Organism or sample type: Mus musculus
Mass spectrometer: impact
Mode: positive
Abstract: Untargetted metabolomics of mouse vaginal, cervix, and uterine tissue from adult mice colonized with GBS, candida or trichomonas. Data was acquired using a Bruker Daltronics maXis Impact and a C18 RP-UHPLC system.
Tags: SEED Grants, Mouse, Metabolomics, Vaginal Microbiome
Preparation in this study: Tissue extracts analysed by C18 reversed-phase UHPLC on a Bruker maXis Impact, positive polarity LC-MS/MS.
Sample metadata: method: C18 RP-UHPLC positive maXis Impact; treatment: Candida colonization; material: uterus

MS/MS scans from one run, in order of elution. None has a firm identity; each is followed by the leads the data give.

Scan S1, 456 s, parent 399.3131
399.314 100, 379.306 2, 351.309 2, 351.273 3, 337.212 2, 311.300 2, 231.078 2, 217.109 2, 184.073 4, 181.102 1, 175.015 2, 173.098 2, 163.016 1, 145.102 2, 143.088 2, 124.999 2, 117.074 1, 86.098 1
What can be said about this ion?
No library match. No confident formula. Precursor loses HF to 379.306, CH4S to 351.309. Small ions: 145.102 C11H13+.

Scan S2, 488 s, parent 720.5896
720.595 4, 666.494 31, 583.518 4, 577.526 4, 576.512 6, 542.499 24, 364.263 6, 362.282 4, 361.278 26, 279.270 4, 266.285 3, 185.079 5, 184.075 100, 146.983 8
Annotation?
Tentative composition C40H83NO7P+. This spectrum alone may not be enough to confirm it.
Peak assignments: 720.595 C40H83NO7P+ (precursor) | 576.512 C33H71NO4P+ loss of C7H12O3 | 279.270 C19H35O+ | 184.075 C5H15NO4P+

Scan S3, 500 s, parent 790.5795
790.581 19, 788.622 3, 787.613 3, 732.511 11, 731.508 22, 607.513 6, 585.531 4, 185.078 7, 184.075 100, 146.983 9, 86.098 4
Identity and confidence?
Tentative composition C44H82NNaO7P+. Likely class: Glycerophospholipids.
Peak assignments: 790.581 C44H82NNaO7P+ (precursor) | 732.511 C41H74NaO7P+• | 607.513 C41H67O3+ loss of C3H15NNaO4P | 146.983 C4H4O4P+

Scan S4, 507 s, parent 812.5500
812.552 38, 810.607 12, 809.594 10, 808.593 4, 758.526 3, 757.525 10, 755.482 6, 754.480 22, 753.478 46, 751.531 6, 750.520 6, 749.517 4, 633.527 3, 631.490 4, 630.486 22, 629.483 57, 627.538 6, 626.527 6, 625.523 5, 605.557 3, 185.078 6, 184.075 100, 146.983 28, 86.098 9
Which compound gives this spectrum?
Tentative composition C44H79NO10P+. This scan alone may not settle the call.
Peak assignments: 812.552 C44H79NO10P+ (precursor) | 757.525 C41H76NO9P+• | 751.531 C43H76O8P+ loss of CH3NO2 | 627.538 C41H71O4+ loss of C3H8NO6P | 626.527 C37H73NO4P+ loss of C7H6O6 | 625.523 C41H69O4+ loss of C3H10NO6P | 184.075 C12H10NO+

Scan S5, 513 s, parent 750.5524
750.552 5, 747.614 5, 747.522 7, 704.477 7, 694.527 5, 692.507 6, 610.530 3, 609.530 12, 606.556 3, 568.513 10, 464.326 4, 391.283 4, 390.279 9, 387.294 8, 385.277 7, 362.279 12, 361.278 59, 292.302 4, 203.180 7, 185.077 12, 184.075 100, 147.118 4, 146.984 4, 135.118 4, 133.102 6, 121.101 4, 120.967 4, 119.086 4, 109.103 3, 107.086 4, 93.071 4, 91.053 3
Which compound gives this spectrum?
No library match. No confident formula. Precursor loses C2H8NO4P to 609.530. Small ions: 133.102 C10H13+.

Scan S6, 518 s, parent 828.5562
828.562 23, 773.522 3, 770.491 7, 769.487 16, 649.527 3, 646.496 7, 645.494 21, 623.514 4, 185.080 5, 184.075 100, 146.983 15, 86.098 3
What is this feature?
Tentative composition C46H80NNaO8P+. Likely class: Glycerophospholipids.
Peak assignments: 828.562 C46H80NNaO8P+ (precursor) | 184.075 C12H10NO+ | 146.983 C2H5NaO4P+

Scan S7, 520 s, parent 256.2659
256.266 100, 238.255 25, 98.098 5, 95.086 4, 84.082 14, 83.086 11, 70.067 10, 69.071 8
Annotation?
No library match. No confident formula. Precursor loses H2O to 238.255. Small ions: 83.086 C6H11+, 69.071 C5H9+.

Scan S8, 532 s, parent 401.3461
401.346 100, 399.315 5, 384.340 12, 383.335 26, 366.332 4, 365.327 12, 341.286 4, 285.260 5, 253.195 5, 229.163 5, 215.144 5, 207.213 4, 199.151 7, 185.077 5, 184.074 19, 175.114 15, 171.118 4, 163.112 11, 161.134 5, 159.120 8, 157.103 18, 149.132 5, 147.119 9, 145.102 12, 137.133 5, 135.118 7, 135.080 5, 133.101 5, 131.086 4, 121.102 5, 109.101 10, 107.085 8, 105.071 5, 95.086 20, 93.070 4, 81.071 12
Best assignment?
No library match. No confident formula. Precursor loses H2O to 383.335, 2 H2O to 365.327. Small ions: 171.118 C13H15+, 149.132 C11H17+, 145.102 C11H13+, 137.133 C10H17+, 135.118 C10H15+, 131.086 C10H11+, 121.102 C9H13+, 109.101 C8H13+, 107.085 C8H11+, 105.071 C8H9+, 95.086 C7H11+, 93.070 C7H9+.

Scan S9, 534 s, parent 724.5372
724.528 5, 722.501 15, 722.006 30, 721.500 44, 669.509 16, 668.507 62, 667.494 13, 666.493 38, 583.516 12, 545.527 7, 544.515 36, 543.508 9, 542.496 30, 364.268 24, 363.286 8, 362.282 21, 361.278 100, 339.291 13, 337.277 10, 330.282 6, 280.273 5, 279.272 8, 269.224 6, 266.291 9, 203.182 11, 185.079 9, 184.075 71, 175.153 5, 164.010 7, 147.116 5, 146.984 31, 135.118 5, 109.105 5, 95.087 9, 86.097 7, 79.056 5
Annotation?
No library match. No confident formula. Precursor loses C2H8NO4P to 583.516. Small ions: 86.097 C5H12N+.

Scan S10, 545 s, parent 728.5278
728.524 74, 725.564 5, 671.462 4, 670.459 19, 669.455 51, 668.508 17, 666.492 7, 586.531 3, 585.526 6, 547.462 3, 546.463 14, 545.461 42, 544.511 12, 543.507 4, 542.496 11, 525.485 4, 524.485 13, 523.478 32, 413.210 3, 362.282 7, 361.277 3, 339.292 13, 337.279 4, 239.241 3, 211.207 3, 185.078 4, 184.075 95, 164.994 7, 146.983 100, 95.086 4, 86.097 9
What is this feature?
Tentative composition C40H75NO8P+. Likely class: Glycerophospholipids. This scan alone may not settle the call.
Peak assignments: 728.524 C40H75NO8P+ (precursor) | 585.526 C39H69O3+ loss of CH6NO5P | 544.511 C36H66NO2+ loss of C4H9O6P | 542.496 C36H64NO2+ loss of C4H11O6P | 524.485 C36H62NO+ | 523.478 C36H61NO+• | 184.075 C12H10NO+ | 164.994 C4H6O5P+ | 86.097 C5H12N+

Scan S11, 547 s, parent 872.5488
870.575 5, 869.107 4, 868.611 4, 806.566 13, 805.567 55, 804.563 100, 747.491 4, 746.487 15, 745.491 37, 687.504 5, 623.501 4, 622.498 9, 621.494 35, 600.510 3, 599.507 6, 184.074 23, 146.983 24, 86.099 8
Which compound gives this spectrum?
Tentative composition C47H80NNaO10P+. Another ion of the same compound would help confirm this.

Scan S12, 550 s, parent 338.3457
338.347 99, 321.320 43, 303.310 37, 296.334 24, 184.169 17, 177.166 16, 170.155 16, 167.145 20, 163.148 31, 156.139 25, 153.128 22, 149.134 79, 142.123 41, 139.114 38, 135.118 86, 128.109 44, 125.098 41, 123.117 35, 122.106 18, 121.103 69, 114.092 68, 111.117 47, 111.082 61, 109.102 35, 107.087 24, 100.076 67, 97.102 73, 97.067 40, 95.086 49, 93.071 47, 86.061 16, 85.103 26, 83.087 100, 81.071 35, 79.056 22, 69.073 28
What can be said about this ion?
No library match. No confident formula. Precursor loses NH3 to 321.320, H2O + NH3 to 303.310, C2H2O to 296.334. Small ions: 123.117 C9H15+, 111.117 C8H15+, 109.102 C8H13+, 97.102 C7H13+, 95.086 C7H11+, 93.071 C7H9+, 86.061 C4H8NO+.

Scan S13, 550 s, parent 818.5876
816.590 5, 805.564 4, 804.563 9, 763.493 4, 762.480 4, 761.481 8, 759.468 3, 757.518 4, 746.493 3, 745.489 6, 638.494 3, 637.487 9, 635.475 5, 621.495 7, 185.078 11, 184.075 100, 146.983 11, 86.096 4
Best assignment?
Probably PC 36:2;O2, C44H84NO10P, as [M+H]+.

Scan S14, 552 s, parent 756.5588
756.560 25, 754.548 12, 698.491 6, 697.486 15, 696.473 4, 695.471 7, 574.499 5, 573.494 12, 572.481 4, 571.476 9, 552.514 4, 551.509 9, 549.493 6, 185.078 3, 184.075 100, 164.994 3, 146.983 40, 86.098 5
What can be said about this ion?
C42H79NO8P+; most likely C42H78NO8P as [M+H]+. No structure assigned. Likely class: Glycerophospholipids.
Peak assignments: 756.560 C42H79NO8P+ (precursor) | 697.486 C39H70O8P+ loss of C3H9N | 184.075 C12H10NO+

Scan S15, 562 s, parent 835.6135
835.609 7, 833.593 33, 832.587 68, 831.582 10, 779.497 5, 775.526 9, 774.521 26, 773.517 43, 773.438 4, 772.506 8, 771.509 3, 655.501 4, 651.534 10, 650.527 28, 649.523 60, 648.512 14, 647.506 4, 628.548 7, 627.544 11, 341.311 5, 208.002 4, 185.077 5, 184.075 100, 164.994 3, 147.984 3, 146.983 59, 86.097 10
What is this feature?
Tentative composition C44H88N2O10P+. Another ion of the same compound would help confirm this.
